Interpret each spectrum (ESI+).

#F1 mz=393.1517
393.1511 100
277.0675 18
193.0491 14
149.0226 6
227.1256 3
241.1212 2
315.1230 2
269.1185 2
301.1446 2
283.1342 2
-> Best ion formula, uncertain: C18H26NaO8+. Retention 10.3 min.
Peak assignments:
- 149.0226 C8H5O3+
- 193.0491 C10H9O4+
- 227.1256 C10H20NaO4+
- 241.1212 C16H17O2+
- 277.0675 C12H14NaO6+
- 315.1230 C18H19O5+ (H7NaO3 lost)
- 393.1511 precursor

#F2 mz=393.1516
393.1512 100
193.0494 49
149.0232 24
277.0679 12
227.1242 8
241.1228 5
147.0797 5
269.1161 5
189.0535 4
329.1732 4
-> Best ion formula, uncertain: C18H26NaO8+. Retention 10.3 min.
Peak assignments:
- 147.0797 C10H11O+
- 149.0232 C8H5O3+
- 189.0535 C11H9O3+
- 193.0494 C10H9O4+
- 227.1242 C10H20NaO4+
- 241.1228 C16H17O2+
- 269.1161 C17H17O3+
- 277.0679 C12H14NaO6+
- 393.1512 precursor

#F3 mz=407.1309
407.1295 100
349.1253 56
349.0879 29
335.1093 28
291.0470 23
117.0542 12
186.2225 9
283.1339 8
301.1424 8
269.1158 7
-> Best ion formula, uncertain: C18H24NaO9+. A better scan would help confirm this. Retention 10.4 min.
Peak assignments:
- 117.0542 C5H9O3+
- 269.1158 C17H17O3+
- 291.0470 C12H12NaO7+
- 335.1093 C15H20NaO7+ (C3H4O2 lost)
- 349.0879 C15H18NaO8+ (C3H6O lost)
- 349.1253 C16H22NaO7+ (C2H2O2 lost)
- 407.1295 precursor

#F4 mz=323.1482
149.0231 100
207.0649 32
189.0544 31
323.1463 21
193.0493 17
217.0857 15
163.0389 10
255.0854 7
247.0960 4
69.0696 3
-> Likely formula C17H22O6 ([M+H]+, ion C17H23O6+). Class: Benzene and substituted derivatives. Retention 10.7 min.
Peak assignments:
- 149.0231 C8H5O3+
- 163.0389 C9H7O3+
- 189.0544 C11H9O3+
- 193.0493 C10H9O4+
- 207.0649 C11H11O4+
- 217.0857 C13H13O3+
- 255.0854 C12H15O6+ (C5H8 lost)
- 323.1463 precursor

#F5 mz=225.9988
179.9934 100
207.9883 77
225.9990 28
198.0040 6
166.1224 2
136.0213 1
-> [M+H]+ of C9H7NO2S2, probably 2-(1,3-benzothiazol-2-ylsulfanyl)acetic acid, O=C(O)CSc1nc2ccccc2s1. Class: Benzothiazoles. Retention 10.7 min.
Peak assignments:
- 179.9934 C8H6NS2+ (CH2O2 lost)
- 198.0040 C8H8NOS2+ (CO lost)
- 207.9883 C9H6NOS2+ (H2O lost)
- 225.9990 precursor
Possible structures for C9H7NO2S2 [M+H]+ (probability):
- 2-(1,3-benzothiazol-2-ylsulfanyl)acetic acid, O=C(O)CSc1nc2ccccc2s1 (0.79)
- other (0.21)

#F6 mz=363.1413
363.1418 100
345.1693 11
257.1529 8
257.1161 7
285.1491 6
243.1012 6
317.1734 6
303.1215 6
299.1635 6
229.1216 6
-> Best ion formula, uncertain: C17H24NaO7+. A better scan would help confirm this. Retention 10.8 min.
Peak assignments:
- 229.1216 C15H17O2+
- 243.1012 C15H15O3+
- 257.1161 C16H17O3+
- 303.1215 C17H19O5+ (H5NaO2 lost)
- 363.1418 precursor

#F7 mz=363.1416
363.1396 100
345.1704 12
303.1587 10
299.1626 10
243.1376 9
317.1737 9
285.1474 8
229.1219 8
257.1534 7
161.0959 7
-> Probably not a sample metabolite as such: calcium adduct ion, CaC17H27N2O2S+. Retention 10.9 min.

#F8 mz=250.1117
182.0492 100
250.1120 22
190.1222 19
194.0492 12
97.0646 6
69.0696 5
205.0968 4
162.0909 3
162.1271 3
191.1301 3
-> [M+H]+ of C11H15N5S, probably N-(3-methylbut-2-enyl)-2-methylsulfanyl-7H-purin-6-amine, CSc1nc(NCC=C(C)C)c2[nH]cnc2n1. Class: Imidazopyrimidines. Retention 10.9 min.
Peak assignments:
- 69.0696 C5H9+ (*CC=C(C)C)
- 182.0492 C6H8N5S+ (*Nc1nc(SC)nc2nc[nH]c12)
- 194.0492 C7H8N5S+ (*CNc1nc(SC)nc2nc[nH]c12)
- 250.1120 precursor
Possible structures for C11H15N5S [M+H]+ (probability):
- N-(3-methylbut-2-enyl)-2-methylsulfanyl-7H-purin-6-amine, CSc1nc(NCC=C(C)C)c2[nH]cnc2n1 (0.75)
- other (0.25)

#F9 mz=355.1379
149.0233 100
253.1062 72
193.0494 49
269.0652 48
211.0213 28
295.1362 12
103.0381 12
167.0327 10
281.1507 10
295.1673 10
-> Likely formula C17H22O8 ([M+H]+, ion C17H23O8+). A better scan would help confirm this. Retention 11.0 min.
Peak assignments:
- 103.0381 C4H7O3+
- 149.0233 C8H5O3+
- 167.0327 C8H7O4+
- 193.0494 C10H9O4+
- 253.1062 C13H17O5+
- 269.0652 C12H13O7+ (C5H10O lost)

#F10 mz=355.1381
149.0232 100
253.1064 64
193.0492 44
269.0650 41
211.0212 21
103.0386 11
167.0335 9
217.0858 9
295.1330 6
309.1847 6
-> Likely formula C17H22O8 ([M+H]+, ion C17H23O8+). Class: Benzene and substituted derivatives. Retention 11.0 min.
Peak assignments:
- 103.0386 C4H7O3+
- 149.0232 C8H5O3+
- 167.0335 C8H7O4+
- 193.0492 C10H9O4+
- 217.0858 C13H13O3+
- 253.1064 C13H17O5+
- 269.0650 C12H13O7+ (C5H10O lost)

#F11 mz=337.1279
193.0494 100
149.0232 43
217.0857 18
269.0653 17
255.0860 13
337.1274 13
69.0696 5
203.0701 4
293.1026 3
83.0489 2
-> Likely formula C17H20O7 ([M+H]+, ion C17H21O7+). Class: Benzene and substituted derivatives. Retention 11.0 min.
Peak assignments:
- 69.0696 C5H9+
- 149.0232 C8H5O3+
- 193.0494 C10H9O4+
- 203.0701 C12H11O3+
- 217.0857 C13H13O3+
- 255.0860 C12H15O6+ (C5H6O lost)
- 269.0653 C12H13O7+ (C5H8 lost)
- 337.1274 precursor

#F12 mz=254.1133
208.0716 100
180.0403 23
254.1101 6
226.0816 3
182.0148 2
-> Likely formula C11H15N3O4 ([M+H]+, ion C11H16N3O4+). Retention 11.0 min.
Peak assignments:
- 180.0403 C7H6N3O3+ (C4H10O lost)
- 208.0716 C9H10N3O3+ (C2H6O lost)
- 254.1101 precursor
Possible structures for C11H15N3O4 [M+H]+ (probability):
- diethyl 2-[(1H-pyrazol-5-ylamino)methylidene]propanedioate, CCOC(=O)C(=CNc1ccn[nH]1)C(=O)OCC (0.06)
- diethyl 2,6-diaminopyridine-3,5-dicarboxylate, CCOC(=O)c1cc(C(=O)OCC)c(N)nc1N (0.05)
- other (0.89)

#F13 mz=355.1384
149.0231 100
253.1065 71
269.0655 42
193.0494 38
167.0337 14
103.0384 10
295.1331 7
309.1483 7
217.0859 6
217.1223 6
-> Likely formula C17H22O8 ([M+H]+, ion C17H23O8+). Class: Benzene and substituted derivatives. Retention 11.1 min.
Peak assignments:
- 103.0384 C4H7O3+
- 149.0231 C8H5O3+
- 167.0337 C8H7O4+
- 193.0494 C10H9O4+
- 217.0859 C13H13O3+
- 217.1223 C14H17O2+
- 253.1065 C13H17O5+
- 269.0655 C12H13O7+ (C5H10O lost)

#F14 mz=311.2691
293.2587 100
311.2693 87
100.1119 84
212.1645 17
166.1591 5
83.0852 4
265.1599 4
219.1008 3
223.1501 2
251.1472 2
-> Tentatively 1,8-diazacycloicosane-9,20-dione, O=C1CCCCCCCCCCC(=O)NCCCCCCN1 (C18H34N2O2, [M+H]+). Retention 11.4 min.
Peak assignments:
- 83.0852 C6H11+
- 100.1119 C6H14N+
- 166.1591 C11H20N+
- 212.1645 C12H22NO2+ (C6H13N lost)
- 293.2587 C18H33N2O+ (H2O lost)
- 311.2693 precursor
Possible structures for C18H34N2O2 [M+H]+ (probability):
- 1,8-diazacycloicosane-9,20-dione, O=C1CCCCCCCCCCC(=O)NCCCCCCN1 (0.52)
- other (0.48)

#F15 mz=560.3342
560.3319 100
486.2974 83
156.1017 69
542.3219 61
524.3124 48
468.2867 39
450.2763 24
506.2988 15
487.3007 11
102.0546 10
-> Precursor loses 2 H2O to 524.3124. Ranked ion formulas (unconfirmed): C28H51NO8P+, score 0.85; C33H47NNaO5+, score 0.09. Top candidate: [M+H]+ of C28H50NO8P. Under C28H51NO8P+: fragments: 542.3219 C28H49NO7P+, 524.3124 C28H47NO6P+, 486.2974 C25H45NO6P+, 468.2867 C25H43NO5P+, 450.2763 C25H41NO4P+, 156.1017 C8H14NO2+, 102.0546 C4H8NO2+. Retention 11.6 min.

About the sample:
Source given for the study: environmental samples
Mass spectrometer: Q Exactive
Preparation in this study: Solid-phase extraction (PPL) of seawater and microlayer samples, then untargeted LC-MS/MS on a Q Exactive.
Setting: seaspray mesocosm
Material: dissolved organic matter
Extract: solid-phase extraction (PPL)
Data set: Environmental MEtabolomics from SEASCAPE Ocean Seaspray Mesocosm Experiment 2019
